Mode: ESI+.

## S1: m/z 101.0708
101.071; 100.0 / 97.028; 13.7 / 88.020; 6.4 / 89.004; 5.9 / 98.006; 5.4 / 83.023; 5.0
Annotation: Likely formula C4H8N2O ([M+H]+, ion C4H9N2O+). Observed at 7.9 min.

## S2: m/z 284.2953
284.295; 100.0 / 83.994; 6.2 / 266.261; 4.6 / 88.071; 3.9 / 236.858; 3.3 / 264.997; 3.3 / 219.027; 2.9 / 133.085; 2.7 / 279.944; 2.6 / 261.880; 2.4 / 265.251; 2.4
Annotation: Tentative composition C18H38NO+. Observed at 7.6 min.

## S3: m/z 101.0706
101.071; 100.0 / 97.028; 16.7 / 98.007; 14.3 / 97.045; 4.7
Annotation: Tentative composition C4H9N2O+. Observed at 7.9 min.

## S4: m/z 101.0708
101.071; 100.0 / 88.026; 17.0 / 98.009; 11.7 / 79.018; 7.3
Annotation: The ion is C4H9N2O+. This scan alone may not settle the call. Observed at 8.1 min.

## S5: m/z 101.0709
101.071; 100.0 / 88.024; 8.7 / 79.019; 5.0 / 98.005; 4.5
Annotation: The ion is C4H9N2O+. This scan alone may not settle the call. Observed at 8.1 min.

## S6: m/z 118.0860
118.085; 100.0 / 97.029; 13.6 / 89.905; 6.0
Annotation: Tentative composition C5H12NO2+. This scan alone may not settle the call. Observed at 7.7 min.

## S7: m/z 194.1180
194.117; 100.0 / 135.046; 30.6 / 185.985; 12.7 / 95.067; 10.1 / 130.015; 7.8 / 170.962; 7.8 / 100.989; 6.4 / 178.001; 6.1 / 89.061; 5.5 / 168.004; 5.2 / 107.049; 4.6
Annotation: Tentative composition C11H16NO2+. This scan alone may not settle the call. Observed at 7.5 min.

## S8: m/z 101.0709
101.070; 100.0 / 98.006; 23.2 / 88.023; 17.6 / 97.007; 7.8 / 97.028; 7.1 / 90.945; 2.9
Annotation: Tentative composition C4H9N2O+. Observed at 8.0 min.

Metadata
Organism: Mus musculus
Instrument: Bruker impact HD (Q-TOF)
Run details: time: embryonic day 15.5
Dataset: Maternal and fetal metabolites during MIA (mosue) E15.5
